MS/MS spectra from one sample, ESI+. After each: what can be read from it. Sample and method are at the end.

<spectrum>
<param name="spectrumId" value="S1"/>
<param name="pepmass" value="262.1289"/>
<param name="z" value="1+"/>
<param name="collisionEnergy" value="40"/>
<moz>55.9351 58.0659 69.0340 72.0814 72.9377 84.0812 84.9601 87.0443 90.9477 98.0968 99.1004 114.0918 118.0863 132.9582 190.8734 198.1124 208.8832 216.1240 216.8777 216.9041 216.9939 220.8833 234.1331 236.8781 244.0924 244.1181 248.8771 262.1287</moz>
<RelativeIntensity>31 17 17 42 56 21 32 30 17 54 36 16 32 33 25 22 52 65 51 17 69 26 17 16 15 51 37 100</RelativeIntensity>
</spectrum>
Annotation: Tentative composition C11H20NO6+. The spectrum may be mixed. RT = 2.1 min

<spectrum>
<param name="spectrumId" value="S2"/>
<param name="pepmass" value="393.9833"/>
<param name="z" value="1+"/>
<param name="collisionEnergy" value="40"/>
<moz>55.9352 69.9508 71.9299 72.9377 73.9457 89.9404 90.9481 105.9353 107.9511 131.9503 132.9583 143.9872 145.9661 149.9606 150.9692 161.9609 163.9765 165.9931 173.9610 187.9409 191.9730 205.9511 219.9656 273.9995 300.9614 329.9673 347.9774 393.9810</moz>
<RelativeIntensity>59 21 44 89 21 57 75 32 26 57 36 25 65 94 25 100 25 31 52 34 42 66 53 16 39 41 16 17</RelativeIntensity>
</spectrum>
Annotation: Reads as inorganic or metal-containing ion. Confidence 0.80. RT = 2.1 min

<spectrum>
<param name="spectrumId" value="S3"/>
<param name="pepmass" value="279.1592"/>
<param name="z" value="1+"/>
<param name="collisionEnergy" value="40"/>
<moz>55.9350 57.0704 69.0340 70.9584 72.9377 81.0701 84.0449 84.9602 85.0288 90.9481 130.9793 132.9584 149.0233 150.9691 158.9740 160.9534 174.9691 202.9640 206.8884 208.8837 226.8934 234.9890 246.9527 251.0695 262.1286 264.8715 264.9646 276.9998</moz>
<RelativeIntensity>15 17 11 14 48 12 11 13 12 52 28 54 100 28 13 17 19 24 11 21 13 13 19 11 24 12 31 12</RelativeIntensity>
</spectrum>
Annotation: Tentative composition C16H23O4+. Some main peaks are unassigned, so the spectrum may be mixed. The spectrum may be mixed. RT = 2.1 min

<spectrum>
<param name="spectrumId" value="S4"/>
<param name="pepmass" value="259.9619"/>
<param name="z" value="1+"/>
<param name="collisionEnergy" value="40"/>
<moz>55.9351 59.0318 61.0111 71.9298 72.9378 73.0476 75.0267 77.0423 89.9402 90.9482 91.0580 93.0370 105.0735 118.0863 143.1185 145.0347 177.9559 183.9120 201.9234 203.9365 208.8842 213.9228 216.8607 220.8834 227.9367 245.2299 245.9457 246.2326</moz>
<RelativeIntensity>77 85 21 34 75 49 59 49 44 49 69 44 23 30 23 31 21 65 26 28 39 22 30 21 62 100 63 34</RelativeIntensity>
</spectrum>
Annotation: Likely iron adduct ion: FeC4H11NO6Cl+. Confidence 0.89. The spectrum may be mixed. RT = 2.1 min

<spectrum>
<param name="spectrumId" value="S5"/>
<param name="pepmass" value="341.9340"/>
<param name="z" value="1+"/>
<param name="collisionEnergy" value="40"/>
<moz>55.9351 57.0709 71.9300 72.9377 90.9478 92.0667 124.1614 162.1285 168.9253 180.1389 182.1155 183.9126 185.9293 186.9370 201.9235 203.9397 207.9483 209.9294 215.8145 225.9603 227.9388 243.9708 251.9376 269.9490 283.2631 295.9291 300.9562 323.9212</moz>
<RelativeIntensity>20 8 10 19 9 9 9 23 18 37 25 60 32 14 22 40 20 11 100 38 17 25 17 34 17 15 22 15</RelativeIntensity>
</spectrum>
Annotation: Reads as inorganic or metal-containing ion. Confidence 0.80. RT = 2.1 min

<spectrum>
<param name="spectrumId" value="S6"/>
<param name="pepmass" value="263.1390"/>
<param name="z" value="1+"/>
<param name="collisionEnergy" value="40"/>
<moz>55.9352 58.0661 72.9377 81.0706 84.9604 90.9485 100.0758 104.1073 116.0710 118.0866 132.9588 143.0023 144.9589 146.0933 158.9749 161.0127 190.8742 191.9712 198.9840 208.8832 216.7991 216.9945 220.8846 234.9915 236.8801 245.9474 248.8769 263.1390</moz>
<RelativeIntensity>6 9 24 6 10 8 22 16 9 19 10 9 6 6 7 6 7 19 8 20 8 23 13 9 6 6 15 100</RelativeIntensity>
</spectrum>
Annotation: Tentative composition C14H19N2O3+. This spectrum alone may not be enough to confirm it. The spectrum may be mixed. RT = 2.1 min

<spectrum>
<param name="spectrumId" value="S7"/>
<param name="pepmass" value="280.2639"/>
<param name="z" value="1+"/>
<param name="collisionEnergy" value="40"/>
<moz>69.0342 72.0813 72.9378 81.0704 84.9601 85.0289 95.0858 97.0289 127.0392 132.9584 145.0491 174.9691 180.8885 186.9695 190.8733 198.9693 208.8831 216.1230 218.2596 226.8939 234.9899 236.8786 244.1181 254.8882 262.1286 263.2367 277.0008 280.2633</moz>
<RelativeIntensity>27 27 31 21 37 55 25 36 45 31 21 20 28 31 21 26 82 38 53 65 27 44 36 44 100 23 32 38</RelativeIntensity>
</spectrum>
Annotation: Fragments with one fitting formula: 95.0858 C7H11+, 81.0704 C6H9+, 72.0813 C4H10N+, 69.0342 C4H5O+. The spectrum may be mixed. RT = 2.1 min

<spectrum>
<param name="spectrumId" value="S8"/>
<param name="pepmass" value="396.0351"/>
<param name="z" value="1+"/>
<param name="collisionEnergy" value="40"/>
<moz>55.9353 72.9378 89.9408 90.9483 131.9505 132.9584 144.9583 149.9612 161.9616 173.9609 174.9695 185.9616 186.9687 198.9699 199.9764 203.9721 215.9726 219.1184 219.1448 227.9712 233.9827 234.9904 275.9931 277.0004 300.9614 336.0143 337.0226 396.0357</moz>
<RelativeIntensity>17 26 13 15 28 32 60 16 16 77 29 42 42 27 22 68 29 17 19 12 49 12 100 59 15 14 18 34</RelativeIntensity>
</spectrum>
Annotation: Reads as inorganic or metal-containing ion. Confidence 0.80. RT = 2.1 min

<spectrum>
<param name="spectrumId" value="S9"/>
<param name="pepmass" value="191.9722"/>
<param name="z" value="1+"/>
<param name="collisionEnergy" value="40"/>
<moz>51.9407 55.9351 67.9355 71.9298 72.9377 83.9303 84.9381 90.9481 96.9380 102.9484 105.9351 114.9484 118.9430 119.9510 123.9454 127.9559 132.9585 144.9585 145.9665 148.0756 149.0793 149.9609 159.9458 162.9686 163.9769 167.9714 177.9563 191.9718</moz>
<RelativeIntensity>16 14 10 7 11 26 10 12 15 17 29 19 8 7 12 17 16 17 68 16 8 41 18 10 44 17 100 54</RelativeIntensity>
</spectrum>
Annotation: Reads as inorganic or metal-containing ion. Confidence 0.80. RT = 2.1 min

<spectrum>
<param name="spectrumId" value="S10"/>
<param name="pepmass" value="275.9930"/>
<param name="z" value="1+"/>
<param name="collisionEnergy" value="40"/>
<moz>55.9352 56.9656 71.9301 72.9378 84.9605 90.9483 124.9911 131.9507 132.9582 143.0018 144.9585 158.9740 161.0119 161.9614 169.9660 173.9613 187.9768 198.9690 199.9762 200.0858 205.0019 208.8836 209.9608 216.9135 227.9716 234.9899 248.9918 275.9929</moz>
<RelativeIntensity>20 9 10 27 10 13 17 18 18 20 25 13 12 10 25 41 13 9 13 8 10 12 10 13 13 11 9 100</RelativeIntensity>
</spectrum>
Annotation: Reads as inorganic or metal-containing ion. Confidence 0.80. RT = 2.1 min

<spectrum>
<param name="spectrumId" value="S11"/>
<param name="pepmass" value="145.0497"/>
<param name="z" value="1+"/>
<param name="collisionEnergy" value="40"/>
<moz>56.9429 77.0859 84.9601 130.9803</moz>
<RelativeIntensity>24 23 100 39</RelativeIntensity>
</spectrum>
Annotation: The ion is C6H9O4+. Some main peaks are unassigned, so the spectrum may be mixed. RT = 2.1 min

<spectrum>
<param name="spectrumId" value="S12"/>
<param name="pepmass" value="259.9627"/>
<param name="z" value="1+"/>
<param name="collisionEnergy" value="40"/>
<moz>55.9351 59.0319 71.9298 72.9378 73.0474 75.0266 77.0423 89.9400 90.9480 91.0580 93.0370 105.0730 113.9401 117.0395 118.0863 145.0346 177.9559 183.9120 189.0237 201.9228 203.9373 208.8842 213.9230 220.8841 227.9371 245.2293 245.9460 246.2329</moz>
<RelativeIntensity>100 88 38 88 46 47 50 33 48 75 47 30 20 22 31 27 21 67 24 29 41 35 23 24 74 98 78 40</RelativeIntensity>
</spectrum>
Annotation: Likely iron adduct ion: FeC4H11NO6Cl+. Confidence 0.89. The spectrum may be mixed. RT = 2.1 min

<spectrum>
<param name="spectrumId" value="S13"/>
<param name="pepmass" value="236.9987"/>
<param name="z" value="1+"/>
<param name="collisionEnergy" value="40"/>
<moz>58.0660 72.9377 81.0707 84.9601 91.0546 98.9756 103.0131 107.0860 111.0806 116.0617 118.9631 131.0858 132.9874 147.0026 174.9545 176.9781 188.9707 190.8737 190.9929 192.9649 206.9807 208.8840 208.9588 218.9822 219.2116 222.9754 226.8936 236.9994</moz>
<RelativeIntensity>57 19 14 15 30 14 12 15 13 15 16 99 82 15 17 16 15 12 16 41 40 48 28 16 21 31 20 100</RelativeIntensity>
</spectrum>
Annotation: Reads as inorganic or metal-containing ion. Confidence 0.80. The spectrum may be mixed. RT = 2.1 min

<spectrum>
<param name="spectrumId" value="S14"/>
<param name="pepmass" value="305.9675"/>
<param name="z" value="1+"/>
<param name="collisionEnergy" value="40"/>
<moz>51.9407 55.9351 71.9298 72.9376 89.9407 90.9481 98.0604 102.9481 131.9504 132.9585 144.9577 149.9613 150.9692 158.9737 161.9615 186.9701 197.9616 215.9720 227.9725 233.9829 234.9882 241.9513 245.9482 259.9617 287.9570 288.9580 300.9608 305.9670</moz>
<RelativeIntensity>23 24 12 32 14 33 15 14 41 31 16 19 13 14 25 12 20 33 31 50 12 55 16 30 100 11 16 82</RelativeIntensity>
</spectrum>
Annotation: Reads as inorganic or metal-containing ion. Confidence 0.80. The spectrum may be mixed. RT = 2.1 min

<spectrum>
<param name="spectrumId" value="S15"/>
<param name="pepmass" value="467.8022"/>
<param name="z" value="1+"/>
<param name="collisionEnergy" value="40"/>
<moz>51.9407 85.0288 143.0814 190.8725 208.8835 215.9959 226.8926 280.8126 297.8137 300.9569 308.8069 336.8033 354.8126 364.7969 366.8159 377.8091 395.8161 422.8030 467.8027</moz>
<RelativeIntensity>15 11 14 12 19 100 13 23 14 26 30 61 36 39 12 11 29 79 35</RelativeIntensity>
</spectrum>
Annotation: Reads as inorganic or metal-containing ion. Confidence 0.80. RT = 2.1 min

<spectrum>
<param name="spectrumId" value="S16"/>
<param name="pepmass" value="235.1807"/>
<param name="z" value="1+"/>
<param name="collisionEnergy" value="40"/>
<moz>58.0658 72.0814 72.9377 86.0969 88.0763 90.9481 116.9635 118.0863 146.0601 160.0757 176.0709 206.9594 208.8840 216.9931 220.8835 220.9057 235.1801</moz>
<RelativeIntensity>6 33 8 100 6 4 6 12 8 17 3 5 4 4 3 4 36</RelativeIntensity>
<label>"C3H8N+" "C4H10N+" "" "C5H12N+" "C4H10NO+" "" "" "" "" "" "" "" "" "" "" "" "C14H23N2O+ (precursor)"</label>
</spectrum>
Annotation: Likely formula C14H22N2O ([M+H]+, ion C14H23N2O+). Class: Carboxylic acids and derivatives. Confidence 0.89. The spectrum may be mixed. RT = 2.1 min

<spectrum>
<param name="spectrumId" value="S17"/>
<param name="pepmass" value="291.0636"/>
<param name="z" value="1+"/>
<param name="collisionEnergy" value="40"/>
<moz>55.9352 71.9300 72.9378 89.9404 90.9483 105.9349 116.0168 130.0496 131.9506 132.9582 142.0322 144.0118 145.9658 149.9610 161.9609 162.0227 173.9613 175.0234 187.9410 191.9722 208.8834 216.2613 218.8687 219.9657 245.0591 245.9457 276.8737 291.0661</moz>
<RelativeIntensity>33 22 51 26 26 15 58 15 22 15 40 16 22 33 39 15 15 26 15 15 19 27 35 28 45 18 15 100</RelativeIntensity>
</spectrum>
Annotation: Neutral losses: CH2O2 to 245.0591. Fragments with one fitting formula: 130.0496 C5H8NO3+. The spectrum may be mixed. RT = 2.1 min

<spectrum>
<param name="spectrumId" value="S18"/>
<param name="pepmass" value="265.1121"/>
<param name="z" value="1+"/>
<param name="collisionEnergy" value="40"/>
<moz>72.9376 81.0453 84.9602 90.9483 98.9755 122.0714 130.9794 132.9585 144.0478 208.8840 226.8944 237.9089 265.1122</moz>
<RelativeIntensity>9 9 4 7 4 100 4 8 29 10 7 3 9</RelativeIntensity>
<label>"" "C4H5N2+" "" "" "" "C6H8N3+" "" "" "C6H10NOS+" "" "" "" "C12H17N4OS+ (precursor)"</label>
</spectrum>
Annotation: The ion is C12H17N4OS+. A better scan would help confirm this. Confidence 0.96. The spectrum may be mixed. RT = 2.1 min

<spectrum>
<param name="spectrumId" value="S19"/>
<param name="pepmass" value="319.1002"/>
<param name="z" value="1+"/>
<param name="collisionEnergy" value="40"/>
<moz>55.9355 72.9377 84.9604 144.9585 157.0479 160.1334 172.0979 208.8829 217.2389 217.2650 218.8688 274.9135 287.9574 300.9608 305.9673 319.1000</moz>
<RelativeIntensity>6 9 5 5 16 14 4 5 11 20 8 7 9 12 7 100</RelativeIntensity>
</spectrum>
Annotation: Neutral losses: C6H10O5 to 157.0479. RT = 2.1 min

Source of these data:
Organism or sample type: Triticum aestivum
MS platform: Thermo Q Exactive HF-X Orbitrap
Method: positive polarity, C18
Strain: Zhengmai 7698
Extract: 80% methanol
Material: grain
This injection: chromatography: Reversed phase; Thermo Hypersil GOLD C18 (100 x 2.1mm, 1.9um); cultivar: ZM7698
Title: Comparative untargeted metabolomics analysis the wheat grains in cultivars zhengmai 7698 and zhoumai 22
